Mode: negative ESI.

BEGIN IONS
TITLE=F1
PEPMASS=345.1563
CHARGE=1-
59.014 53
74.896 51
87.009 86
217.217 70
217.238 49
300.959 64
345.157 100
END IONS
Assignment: Best ion formula, uncertain: C16H25O8-. A better scan would help confirm this. RT = 10.4 min Energy setting: 28.

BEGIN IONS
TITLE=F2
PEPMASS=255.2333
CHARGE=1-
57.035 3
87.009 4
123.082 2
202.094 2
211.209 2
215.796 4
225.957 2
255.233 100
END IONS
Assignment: Best ion formula, uncertain: C16H31O2-. RT = 10.4 min Energy setting: 28.

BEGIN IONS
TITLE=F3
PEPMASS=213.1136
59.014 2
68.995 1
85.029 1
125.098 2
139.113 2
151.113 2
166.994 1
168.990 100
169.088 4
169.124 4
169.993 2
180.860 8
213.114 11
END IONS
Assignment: Best ion formula, uncertain: C11H17O4-. This ion alone may not settle the call. Some main peaks are unassigned, so the spectrum may be mixed. The spectrum may be mixed. RT = 10.4 min Energy setting: 28.

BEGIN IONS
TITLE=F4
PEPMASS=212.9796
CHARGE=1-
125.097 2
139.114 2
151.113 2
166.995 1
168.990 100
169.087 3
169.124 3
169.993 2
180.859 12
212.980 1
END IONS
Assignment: Tentatively PFBA, O=C(O)C(F)(F)C(F)(F)C(F)(F)F (C4HF7O2, [M-H]-). Class: Alkyl halides. Estimated probability 0.58. RT = 10.4 min Energy setting: 28.
Assigned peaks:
  m/z 168.990 C3F7-
  m/z 212.980 precursor
Structure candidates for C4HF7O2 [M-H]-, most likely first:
  PFBA, O=C(O)C(F)(F)C(F)(F)C(F)(F)F, p=0.58
  something else, p=0.42

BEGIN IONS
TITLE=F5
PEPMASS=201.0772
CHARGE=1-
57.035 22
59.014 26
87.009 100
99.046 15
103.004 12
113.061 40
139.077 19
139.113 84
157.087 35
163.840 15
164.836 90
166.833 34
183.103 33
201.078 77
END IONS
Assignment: Best ion formula, uncertain: C9H13O5-. This spectrum alone may not be enough to confirm it. Estimated probability 0.71. The spectrum may be mixed. RT = 10.4 min Energy setting: 28.
Assigned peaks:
  m/z 57.035 C3H5O-
  m/z 59.014 C2H3O2-
  m/z 87.009 C3H3O3-
  m/z 99.046 C5H7O2-
  m/z 103.004 C3H3O4-
  m/z 113.061 C6H9O2-
  m/z 139.077 C8H11O2-
  m/z 157.087 C8H13O3-
  m/z 201.078 precursor

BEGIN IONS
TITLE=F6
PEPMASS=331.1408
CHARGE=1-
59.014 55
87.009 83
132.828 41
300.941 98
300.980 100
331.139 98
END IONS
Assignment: Best ion formula, uncertain: C15H23O8-. A better scan would help confirm this. The spectrum may be mixed. RT = 10.5 min Energy setting: 28.

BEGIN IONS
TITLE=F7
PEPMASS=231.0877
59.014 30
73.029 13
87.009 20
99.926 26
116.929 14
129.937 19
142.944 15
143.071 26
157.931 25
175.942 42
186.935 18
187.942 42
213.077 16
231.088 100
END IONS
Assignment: Best ion formula, uncertain: C10H15O6-. This spectrum alone may not be enough to confirm it. RT = 10.5 min Energy setting: 28.

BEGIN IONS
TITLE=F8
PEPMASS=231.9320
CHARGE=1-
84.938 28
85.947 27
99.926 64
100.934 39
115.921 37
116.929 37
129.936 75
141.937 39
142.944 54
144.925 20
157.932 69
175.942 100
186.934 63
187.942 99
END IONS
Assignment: Reads as inorganic or metal-containing ion. Estimated probability 0.80. RT = 10.5 min Energy setting: 28.

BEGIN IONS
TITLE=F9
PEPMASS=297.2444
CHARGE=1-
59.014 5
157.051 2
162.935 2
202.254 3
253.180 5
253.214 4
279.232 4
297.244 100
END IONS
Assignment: Ion formula C18H33O3-; adduct and structure open. The spectrum may be mixed. RT = 10.5 min Energy setting: 28.

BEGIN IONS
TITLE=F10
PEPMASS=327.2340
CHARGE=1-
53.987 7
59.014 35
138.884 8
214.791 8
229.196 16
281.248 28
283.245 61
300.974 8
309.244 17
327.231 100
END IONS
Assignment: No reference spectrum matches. No confident formula. Neutral losses: CO2 to 283.245. Small ions: 59.014 C2H3O2-. RT = 10.5 min Energy setting: 28.

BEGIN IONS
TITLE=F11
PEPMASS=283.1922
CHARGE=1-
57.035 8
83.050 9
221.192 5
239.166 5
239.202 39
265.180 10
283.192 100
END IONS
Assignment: Likely formula C16H28O4 ([M-H]-, ion C16H27O4-). Estimated probability 0.89. The spectrum may be mixed. RT = 10.5 min Energy setting: 28.
Assigned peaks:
  m/z 57.035 C3H5O-
  m/z 83.050 C5H7O-
  m/z 221.192 C15H25O-
  m/z 239.166 C14H23O3-
  m/z 239.202 C15H27O2-
  m/z 283.192 precursor

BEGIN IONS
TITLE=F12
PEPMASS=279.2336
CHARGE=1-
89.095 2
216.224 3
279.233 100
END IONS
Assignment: Ion formula C18H31O2-; adduct and structure open. A better scan would help confirm this. RT = 10.5 min Energy setting: 28.

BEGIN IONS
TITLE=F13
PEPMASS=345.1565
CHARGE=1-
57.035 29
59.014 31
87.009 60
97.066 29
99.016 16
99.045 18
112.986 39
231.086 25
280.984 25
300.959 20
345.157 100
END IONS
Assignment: Probably not a sample metabolite as such: magnesium adduct ion, MgC15H28NO4Cl-. Estimated probability 0.52. The spectrum may be mixed. RT = 10.6 min Energy setting: 28.

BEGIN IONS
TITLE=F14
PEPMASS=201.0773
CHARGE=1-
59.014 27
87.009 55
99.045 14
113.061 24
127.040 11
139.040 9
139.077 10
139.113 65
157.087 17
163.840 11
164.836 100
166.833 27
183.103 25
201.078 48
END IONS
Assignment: Best ion formula, uncertain: C9H13O5-. This spectrum alone may not be enough to confirm it. The spectrum may be mixed. RT = 10.6 min Energy setting: 28.

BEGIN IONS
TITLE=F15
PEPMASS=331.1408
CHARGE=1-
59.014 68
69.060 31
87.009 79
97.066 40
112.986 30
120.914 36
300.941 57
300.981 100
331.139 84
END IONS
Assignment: Best ion formula, uncertain: C15H23O8-. A better scan would help confirm this. The spectrum may be mixed. RT = 10.6 min Energy setting: 28.

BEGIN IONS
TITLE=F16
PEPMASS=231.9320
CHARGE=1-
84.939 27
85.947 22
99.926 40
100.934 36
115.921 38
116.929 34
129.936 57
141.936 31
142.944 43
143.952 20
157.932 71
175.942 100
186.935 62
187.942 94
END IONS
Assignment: Reads as inorganic or metal-containing ion. Estimated probability 0.80. RT = 10.6 min Energy setting: 28.

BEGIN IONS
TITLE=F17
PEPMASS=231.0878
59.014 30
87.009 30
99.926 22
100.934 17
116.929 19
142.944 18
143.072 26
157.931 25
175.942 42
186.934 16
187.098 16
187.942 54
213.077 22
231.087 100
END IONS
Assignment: Ion formula C10H15O6-; adduct and structure open. RT = 10.6 min Energy setting: 28.

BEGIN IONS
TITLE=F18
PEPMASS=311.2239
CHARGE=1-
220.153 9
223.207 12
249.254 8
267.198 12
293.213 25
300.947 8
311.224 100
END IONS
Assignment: Likely formula C18H32O4 ([M-H]-, ion C18H31O4-). Class: Fatty Acyls. Estimated probability 0.74. The spectrum may be mixed. RT = 10.6 min Energy setting: 28.
Assigned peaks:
  m/z 223.207 C15H27O-
  m/z 267.198 C16H27O3-
  m/z 293.213 C18H29O3-
  m/z 311.224 precursor

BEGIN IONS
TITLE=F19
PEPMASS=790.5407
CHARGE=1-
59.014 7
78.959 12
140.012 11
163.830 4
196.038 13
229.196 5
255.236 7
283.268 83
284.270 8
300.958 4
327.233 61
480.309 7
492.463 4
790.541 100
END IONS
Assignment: Ion formula C45H77NO8P-; adduct and structure open. Class: Glycerophospholipids. Estimated probability 1.00. RT = 10.7 min Energy setting: 28.
Assigned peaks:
  m/z 59.014 C2H3O2-
  m/z 78.959 O3P-
  m/z 140.012 C2H7NO4P-
  m/z 196.038 C5H11NO5P-
  m/z 229.196 C17H25-
  m/z 327.233 C22H31O2-
  m/z 480.309 C23H47NO7P-
  m/z 790.541 precursor

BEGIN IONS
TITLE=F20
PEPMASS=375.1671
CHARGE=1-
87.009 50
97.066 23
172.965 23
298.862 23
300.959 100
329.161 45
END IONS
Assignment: Best ion formula, uncertain: C17H27O9-. A better scan would help confirm this. Some main peaks are unassigned, so the spectrum may be mixed. The spectrum may be mixed. RT = 10.7 min Energy setting: 28.

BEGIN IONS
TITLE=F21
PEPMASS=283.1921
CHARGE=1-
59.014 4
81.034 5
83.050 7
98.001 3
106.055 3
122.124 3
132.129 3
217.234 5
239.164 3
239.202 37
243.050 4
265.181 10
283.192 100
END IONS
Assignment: Likely formula C16H28O4 ([M-H]-, ion C16H27O4-). Estimated probability 0.87. The spectrum may be mixed. RT = 10.7 min Energy setting: 28.
Assigned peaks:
  m/z 59.014 C2H3O2-
  m/z 81.034 C5H5O-
  m/z 83.050 C5H7O-
  m/z 239.202 C15H27O2-
  m/z 265.181 C16H25O3-
  m/z 283.192 precursor

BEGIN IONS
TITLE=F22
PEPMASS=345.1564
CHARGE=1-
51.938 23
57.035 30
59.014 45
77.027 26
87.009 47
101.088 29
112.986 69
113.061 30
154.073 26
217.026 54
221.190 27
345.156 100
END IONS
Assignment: Best ion formula, uncertain: C16H25O8-. A better scan would help confirm this. The spectrum may be mixed. RT = 10.7 min Energy setting: 28.

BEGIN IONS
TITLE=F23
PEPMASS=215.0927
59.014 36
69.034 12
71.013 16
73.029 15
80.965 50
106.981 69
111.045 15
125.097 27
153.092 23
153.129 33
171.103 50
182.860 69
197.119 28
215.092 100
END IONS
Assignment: Ion formula C10H15O5-; adduct and structure open. The spectrum may be mixed. RT = 10.7 min Energy setting: 28.

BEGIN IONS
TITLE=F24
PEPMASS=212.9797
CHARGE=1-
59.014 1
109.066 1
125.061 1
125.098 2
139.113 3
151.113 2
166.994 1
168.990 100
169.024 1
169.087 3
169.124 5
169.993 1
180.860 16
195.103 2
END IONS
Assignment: Tentatively PFBA, O=C(O)C(F)(F)C(F)(F)C(F)(F)F (C4HF7O2, [M-H]-). Class: Alkyl halides. Estimated probability 0.58. RT = 10.7 min Energy setting: 28.
Assigned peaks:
  m/z 168.990 C3F7-
Structure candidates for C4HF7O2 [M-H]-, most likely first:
  PFBA, O=C(O)C(F)(F)C(F)(F)C(F)(F)F, p=0.58
  something else, p=0.42

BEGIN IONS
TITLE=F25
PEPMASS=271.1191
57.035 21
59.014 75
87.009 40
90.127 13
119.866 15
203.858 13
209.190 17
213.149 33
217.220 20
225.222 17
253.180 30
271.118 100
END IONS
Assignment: Best ion formula, uncertain: C13H19O6-. A better scan would help confirm this. The spectrum may be mixed. RT = 10.7 min Energy setting: 28.

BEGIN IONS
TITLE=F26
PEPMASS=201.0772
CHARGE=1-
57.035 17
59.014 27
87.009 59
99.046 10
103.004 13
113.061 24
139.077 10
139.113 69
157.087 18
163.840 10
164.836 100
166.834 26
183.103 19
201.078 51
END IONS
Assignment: Best ion formula, uncertain: C9H13O5-. This spectrum alone may not be enough to confirm it. The spectrum may be mixed. RT = 10.7 min Energy setting: 28.

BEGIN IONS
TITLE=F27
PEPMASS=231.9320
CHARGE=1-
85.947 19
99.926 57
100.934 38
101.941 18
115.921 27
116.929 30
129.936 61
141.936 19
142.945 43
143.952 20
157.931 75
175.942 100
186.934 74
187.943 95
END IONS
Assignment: Reads as inorganic or metal-containing ion. Estimated probability 0.80. RT = 10.7 min Energy setting: 28.

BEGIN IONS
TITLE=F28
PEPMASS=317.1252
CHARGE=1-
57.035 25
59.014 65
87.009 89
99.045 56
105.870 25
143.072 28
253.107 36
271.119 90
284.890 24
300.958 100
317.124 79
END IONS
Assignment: Ion formula C14H21O8-; adduct and structure open. Estimated probability 0.94. RT = 10.8 min Energy setting: 28.
Assigned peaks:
  m/z 57.035 C3H5O-
  m/z 59.014 C2H3O2-
  m/z 87.009 C3H3O3-
  m/z 99.045 C5H7O2-
  m/z 143.072 C7H11O3-
  m/z 271.119 C13H19O6-
  m/z 317.124 precursor

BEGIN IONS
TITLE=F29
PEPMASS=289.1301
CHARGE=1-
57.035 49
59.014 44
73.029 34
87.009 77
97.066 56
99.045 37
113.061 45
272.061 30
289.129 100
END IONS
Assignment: Best ion formula, uncertain: C13H21O7-. Estimated probability 0.81. RT = 10.8 min Energy setting: 28.
Assigned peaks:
  m/z 57.035 C3H5O-
  m/z 59.014 C2H3O2-
  m/z 73.029 C3H5O2-
  m/z 87.009 C3H3O3-
  m/z 97.066 C6H9O-
  m/z 99.045 C5H7O2-
  m/z 113.061 C6H9O2-
  m/z 289.129 precursor

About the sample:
Organism: Mus musculus
Mass spectrometer: Thermo Q Exactive HF hybrid Orbitrap
Run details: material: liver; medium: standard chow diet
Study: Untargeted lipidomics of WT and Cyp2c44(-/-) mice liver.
